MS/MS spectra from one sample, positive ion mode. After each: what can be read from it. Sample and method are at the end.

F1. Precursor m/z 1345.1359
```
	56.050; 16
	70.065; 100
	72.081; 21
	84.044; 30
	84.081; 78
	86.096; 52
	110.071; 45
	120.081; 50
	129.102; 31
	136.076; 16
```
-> Fragments with one fitting formula: 136.076 C8H10NO+, 129.102 C6H13N2O+, 120.081 C8H10N+, 110.071 C5H8N3+, 86.096 C5H12N+, 84.081 C5H10N+, 84.044 C4H6NO+, 72.081 C4H10N+, 70.065 C4H8N+, 56.050 C3H6N+. No confident formula. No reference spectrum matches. Elutes at 286 s.

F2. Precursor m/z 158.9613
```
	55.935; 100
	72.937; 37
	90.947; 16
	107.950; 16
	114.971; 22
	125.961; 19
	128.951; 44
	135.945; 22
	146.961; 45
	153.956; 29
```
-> Reads as inorganic or metal-containing ion. Elutes at 280 s.

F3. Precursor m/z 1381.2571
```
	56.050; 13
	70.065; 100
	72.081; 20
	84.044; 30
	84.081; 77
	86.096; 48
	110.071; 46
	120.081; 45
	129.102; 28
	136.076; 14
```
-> Fragments with one fitting formula: 136.076 C8H10NO+, 129.102 C6H13N2O+, 120.081 C8H10N+, 110.071 C5H8N3+, 86.096 C5H12N+, 84.081 C5H10N+, 84.044 C4H6NO+, 72.081 C4H10N+, 70.065 C4H8N+, 56.050 C3H6N+. No confident formula. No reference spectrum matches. Elutes at 286 s.

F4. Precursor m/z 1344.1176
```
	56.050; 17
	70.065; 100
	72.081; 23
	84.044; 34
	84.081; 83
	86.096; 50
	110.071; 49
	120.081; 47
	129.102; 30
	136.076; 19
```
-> Fragments with one fitting formula: 136.076 C8H10NO+, 129.102 C6H13N2O+, 120.081 C8H10N+, 110.071 C5H8N3+, 86.096 C5H12N+, 84.081 C5H10N+, 84.044 C4H6NO+, 72.081 C4H10N+, 70.065 C4H8N+, 56.050 C3H6N+. No confident formula. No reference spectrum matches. Elutes at 288 s.

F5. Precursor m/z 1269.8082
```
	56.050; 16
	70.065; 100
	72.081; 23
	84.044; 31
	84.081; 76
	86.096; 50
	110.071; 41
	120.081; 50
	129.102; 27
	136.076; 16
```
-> Fragments with one fitting formula: 136.076 C8H10NO+, 129.102 C6H13N2O+, 120.081 C8H10N+, 110.071 C5H8N3+, 86.096 C5H12N+, 84.081 C5H10N+, 84.044 C4H6NO+, 72.081 C4H10N+, 70.065 C4H8N+, 56.050 C3H6N+. No confident formula. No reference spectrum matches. Elutes at 285 s.

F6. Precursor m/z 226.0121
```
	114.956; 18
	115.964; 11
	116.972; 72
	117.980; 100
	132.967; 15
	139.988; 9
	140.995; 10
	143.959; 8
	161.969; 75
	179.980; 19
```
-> Reads as inorganic or metal-containing ion. Elutes at 280 s.

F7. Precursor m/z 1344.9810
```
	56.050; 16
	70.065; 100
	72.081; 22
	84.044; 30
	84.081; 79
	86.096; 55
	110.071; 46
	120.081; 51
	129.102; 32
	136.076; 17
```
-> Fragments with one fitting formula: 136.076 C8H10NO+, 129.102 C6H13N2O+, 120.081 C8H10N+, 110.071 C5H8N3+, 86.096 C5H12N+, 84.081 C5H10N+, 84.044 C4H6NO+, 72.081 C4H10N+, 70.065 C4H8N+, 56.050 C3H6N+. No confident formula. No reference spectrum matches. Elutes at 286 s.

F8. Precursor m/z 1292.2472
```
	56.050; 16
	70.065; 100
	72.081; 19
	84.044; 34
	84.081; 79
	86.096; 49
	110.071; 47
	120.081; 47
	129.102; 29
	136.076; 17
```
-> Fragments with one fitting formula: 136.076 C8H10NO+, 129.102 C6H13N2O+, 120.081 C8H10N+, 110.071 C5H8N3+, 86.096 C5H12N+, 84.081 C5H10N+, 84.044 C4H6NO+, 72.081 C4H10N+, 70.065 C4H8N+, 56.050 C3H6N+. No confident formula. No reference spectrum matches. Elutes at 284 s.

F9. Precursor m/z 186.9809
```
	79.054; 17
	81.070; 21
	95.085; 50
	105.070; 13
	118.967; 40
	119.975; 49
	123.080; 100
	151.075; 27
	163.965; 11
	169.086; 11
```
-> Reads as inorganic or metal-containing ion. This scan alone may not settle the call. Elutes at 275 s.

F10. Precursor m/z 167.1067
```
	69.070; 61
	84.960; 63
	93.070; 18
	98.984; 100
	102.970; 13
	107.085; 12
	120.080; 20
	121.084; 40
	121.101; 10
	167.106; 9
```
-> Losses from the precursor: C2H4O2 to 107.085. Fragments with one fitting formula: 121.101 C9H13+, 120.080 C8H10N+, 107.085 C8H11+, 93.070 C7H9+, 69.070 C5H9+. No confident formula. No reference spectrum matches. Elutes at 283 s.

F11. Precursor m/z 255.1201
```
	69.070; 21 C5H9+
	79.054; 24 C6H7+
	81.070; 31 C6H9+
	95.085; 50 C7H11+
	105.070; 13 C8H9+
	123.080; 61 C8H11O+
	141.091; 14 C8H13O2+
	151.075; 11 C9H11O2+
	187.096; 19 C9H15O4+
	255.120; 100 precursor
```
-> Tentatively 8-(3-hydroxypropoxy)-8-oxooctanoic acid, O=C(O)CCCCCCC(=O)OCCCO or a related isomer (C11H20O5, [M+Na]+). Another ion of the same compound would help confirm this. Elutes at 278 s.

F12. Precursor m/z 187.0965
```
	79.054; 18 C6H7+
	81.070; 28 C6H9+
	88.022; 17
	95.085; 51 C7H11+
	105.070; 14 C8H9+
	118.967; 60
	119.975; 67
	123.080; 100 C8H11O+
	151.075; 29 C9H11O2+
	169.086; 16 C9H13O3+
```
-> Likely formula C9H14O4 ([M+H]+, ion C9H15O4+). Elutes at 276 s.

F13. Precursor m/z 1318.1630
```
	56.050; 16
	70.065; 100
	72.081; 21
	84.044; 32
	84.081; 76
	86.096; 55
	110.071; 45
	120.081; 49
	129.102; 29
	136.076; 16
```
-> Fragments with one fitting formula: 136.076 C8H10NO+, 129.102 C6H13N2O+, 120.081 C8H10N+, 110.071 C5H8N3+, 86.096 C5H12N+, 84.081 C5H10N+, 84.044 C4H6NO+, 72.081 C4H10N+, 70.065 C4H8N+, 56.050 C3H6N+. No confident formula. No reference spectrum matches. Elutes at 286 s.

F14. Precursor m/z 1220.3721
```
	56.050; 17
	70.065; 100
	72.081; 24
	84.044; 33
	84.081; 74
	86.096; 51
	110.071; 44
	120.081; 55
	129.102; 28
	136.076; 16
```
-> Fragments with one fitting formula: 136.076 C8H10NO+, 129.102 C6H13N2O+, 120.081 C8H10N+, 110.071 C5H8N3+, 86.096 C5H12N+, 84.081 C5H10N+, 84.044 C4H6NO+, 72.081 C4H10N+, 70.065 C4H8N+, 56.050 C3H6N+. No confident formula. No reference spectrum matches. Elutes at 286 s.

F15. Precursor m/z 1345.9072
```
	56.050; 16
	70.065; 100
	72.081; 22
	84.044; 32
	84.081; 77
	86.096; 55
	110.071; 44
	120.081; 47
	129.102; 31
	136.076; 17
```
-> Fragments with one fitting formula: 136.076 C8H10NO+, 129.102 C6H13N2O+, 120.081 C8H10N+, 110.071 C5H8N3+, 86.096 C5H12N+, 84.081 C5H10N+, 84.044 C4H6NO+, 72.081 C4H10N+, 70.065 C4H8N+, 56.050 C3H6N+. No confident formula. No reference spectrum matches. Elutes at 287 s.

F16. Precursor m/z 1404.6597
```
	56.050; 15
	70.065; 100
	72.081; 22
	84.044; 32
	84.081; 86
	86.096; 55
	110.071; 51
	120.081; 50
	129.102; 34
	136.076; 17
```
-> Fragments with one fitting formula: 136.076 C8H10NO+, 129.102 C6H13N2O+, 120.081 C8H10N+, 110.071 C5H8N3+, 86.096 C5H12N+, 84.081 C5H10N+, 84.044 C4H6NO+, 72.081 C4H10N+, 70.065 C4H8N+, 56.050 C3H6N+. No confident formula. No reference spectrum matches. Elutes at 287 s.

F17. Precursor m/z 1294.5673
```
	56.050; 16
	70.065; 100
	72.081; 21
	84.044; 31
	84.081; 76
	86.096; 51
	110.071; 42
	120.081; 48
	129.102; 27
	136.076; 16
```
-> Fragments with one fitting formula: 136.076 C8H10NO+, 129.102 C6H13N2O+, 120.081 C8H10N+, 110.071 C5H8N3+, 86.096 C5H12N+, 84.081 C5H10N+, 84.044 C4H6NO+, 72.081 C4H10N+, 70.065 C4H8N+, 56.050 C3H6N+. No confident formula. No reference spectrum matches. Elutes at 285 s.

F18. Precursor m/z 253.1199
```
	69.070; 38 C5H9+
	98.984; 66 H4O4P+
	116.995; 1
	167.047; 100 C5H12O4P+
	253.119; 12 precursor
```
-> Ion formula probably C10H22O5P+. Likely class: Organic phosphoric acids and derivatives. Elutes at 284 s.
Possible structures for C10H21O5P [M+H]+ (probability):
- 14% CC(C)(CO)COP1(=O)OCC(C)(C)CO1 (in silico)
- 7% CCC(OP1(=O)OCC(C)(C)CO1)C(C)O
- 79% none of these

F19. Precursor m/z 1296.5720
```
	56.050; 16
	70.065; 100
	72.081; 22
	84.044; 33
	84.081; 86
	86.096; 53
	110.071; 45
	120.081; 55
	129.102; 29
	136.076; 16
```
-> Fragments with one fitting formula: 136.076 C8H10NO+, 129.102 C6H13N2O+, 120.081 C8H10N+, 110.071 C5H8N3+, 86.096 C5H12N+, 84.081 C5H10N+, 84.044 C4H6NO+, 72.081 C4H10N+, 70.065 C4H8N+, 56.050 C3H6N+. No confident formula. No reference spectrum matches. Elutes at 285 s.

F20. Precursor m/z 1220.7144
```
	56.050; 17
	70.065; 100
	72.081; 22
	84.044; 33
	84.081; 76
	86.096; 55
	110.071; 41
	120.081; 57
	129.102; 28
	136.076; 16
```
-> Fragments with one fitting formula: 136.076 C8H10NO+, 129.102 C6H13N2O+, 120.081 C8H10N+, 110.071 C5H8N3+, 86.096 C5H12N+, 84.081 C5H10N+, 84.044 C4H6NO+, 72.081 C4H10N+, 70.065 C4H8N+, 56.050 C3H6N+. No confident formula. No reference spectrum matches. Elutes at 287 s.

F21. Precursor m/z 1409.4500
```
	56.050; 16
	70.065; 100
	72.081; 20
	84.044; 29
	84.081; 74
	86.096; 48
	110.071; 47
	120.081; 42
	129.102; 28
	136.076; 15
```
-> Fragments with one fitting formula: 136.076 C8H10NO+, 129.102 C6H13N2O+, 120.081 C8H10N+, 110.071 C5H8N3+, 86.096 C5H12N+, 84.081 C5H10N+, 84.044 C4H6NO+, 72.081 C4H10N+, 70.065 C4H8N+, 56.050 C3H6N+. No confident formula. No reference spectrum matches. Elutes at 284 s.

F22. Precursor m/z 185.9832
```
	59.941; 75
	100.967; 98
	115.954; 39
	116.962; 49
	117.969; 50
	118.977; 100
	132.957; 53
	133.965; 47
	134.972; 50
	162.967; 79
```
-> Reads as inorganic or metal-containing ion. Elutes at 275 s.

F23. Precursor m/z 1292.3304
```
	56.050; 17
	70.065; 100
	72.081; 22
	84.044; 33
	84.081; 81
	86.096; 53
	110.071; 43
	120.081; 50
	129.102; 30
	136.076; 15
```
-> Fragments with one fitting formula: 136.076 C8H10NO+, 129.102 C6H13N2O+, 120.081 C8H10N+, 110.071 C5H8N3+, 86.096 C5H12N+, 84.081 C5H10N+, 84.044 C4H6NO+, 72.081 C4H10N+, 70.065 C4H8N+, 56.050 C3H6N+. No confident formula. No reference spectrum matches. Elutes at 285 s.

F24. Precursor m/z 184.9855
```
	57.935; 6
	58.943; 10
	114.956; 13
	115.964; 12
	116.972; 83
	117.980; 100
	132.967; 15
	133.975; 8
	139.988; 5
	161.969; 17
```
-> Reads as inorganic or metal-containing ion. Elutes at 275 s.

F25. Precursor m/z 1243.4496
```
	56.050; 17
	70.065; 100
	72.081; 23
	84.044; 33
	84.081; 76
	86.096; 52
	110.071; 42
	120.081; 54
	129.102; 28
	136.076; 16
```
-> Fragments with one fitting formula: 136.076 C8H10NO+, 129.102 C6H13N2O+, 120.081 C8H10N+, 110.071 C5H8N3+, 86.096 C5H12N+, 84.081 C5H10N+, 84.044 C4H6NO+, 72.081 C4H10N+, 70.065 C4H8N+, 56.050 C3H6N+. No confident formula. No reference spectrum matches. Elutes at 287 s.

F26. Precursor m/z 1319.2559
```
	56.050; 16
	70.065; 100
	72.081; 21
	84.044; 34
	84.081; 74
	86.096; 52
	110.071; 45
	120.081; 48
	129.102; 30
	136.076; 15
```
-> Fragments with one fitting formula: 136.076 C8H10NO+, 129.102 C6H13N2O+, 120.081 C8H10N+, 110.071 C5H8N3+, 86.096 C5H12N+, 84.081 C5H10N+, 84.044 C4H6NO+, 72.081 C4H10N+, 70.065 C4H8N+, 56.050 C3H6N+. No confident formula. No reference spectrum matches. Elutes at 287 s.

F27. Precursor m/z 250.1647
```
	55.018; 3
	55.054; 20 C4H7+
	69.070; 15 C5H9+
	83.085; 76 C6H11+
	111.080; 27 C7H11O+
	129.091; 6 C7H13O2+
	139.075; 5 C8H11O2+
	157.086; 8 C8H13O3+
	175.096; 40 C8H15O4+
	215.128; 100 C11H19O4+
```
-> [M+NH4]+ of C11H20O5; best candidate, uncertain: 8-(3-hydroxypropoxy)-8-oxooctanoic acid, O=C(O)CCCCCCC(=O)OCCCO. Elutes at 275 s.
Possible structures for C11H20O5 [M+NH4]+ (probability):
- 53% 8-(3-hydroxypropoxy)-8-oxooctanoic acid, O=C(O)CCCCCCC(=O)OCCCO
- 7% CC(O)COC(=O)CCCCCCC(=O)O (in silico)
- 40% none of these

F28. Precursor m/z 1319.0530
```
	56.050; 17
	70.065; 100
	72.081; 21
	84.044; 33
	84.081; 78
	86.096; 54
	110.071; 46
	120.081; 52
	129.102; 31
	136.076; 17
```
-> Fragments with one fitting formula: 136.076 C8H10NO+, 129.102 C6H13N2O+, 120.081 C8H10N+, 110.071 C5H8N3+, 86.096 C5H12N+, 84.081 C5H10N+, 84.044 C4H6NO+, 72.081 C4H10N+, 70.065 C4H8N+, 56.050 C3H6N+. No confident formula. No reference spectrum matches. Elutes at 287 s.

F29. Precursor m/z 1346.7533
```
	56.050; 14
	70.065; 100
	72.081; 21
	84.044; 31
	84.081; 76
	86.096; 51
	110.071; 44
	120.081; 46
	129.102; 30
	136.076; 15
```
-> Fragments with one fitting formula: 136.076 C8H10NO+, 129.102 C6H13N2O+, 120.081 C8H10N+, 110.071 C5H8N3+, 86.096 C5H12N+, 84.081 C5H10N+, 84.044 C4H6NO+, 72.081 C4H10N+, 70.065 C4H8N+, 56.050 C3H6N+. No confident formula. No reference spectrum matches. Elutes at 286 s.

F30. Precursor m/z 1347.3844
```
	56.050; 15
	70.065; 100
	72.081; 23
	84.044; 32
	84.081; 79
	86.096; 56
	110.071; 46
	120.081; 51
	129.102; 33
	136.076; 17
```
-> Fragments with one fitting formula: 136.076 C8H10NO+, 129.102 C6H13N2O+, 120.081 C8H10N+, 110.071 C5H8N3+, 86.096 C5H12N+, 84.081 C5H10N+, 84.044 C4H6NO+, 72.081 C4H10N+, 70.065 C4H8N+, 56.050 C3H6N+. No confident formula. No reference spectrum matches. Elutes at 287 s.

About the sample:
Sample origin: Mus musculus
Instrument: Q Exactive
Genotype: wild type
Extract: 70% methanol
Material: blood serum
Title: BAAT knockout mouse metabolome
Keywords: Mouse, bile acid, BAAT
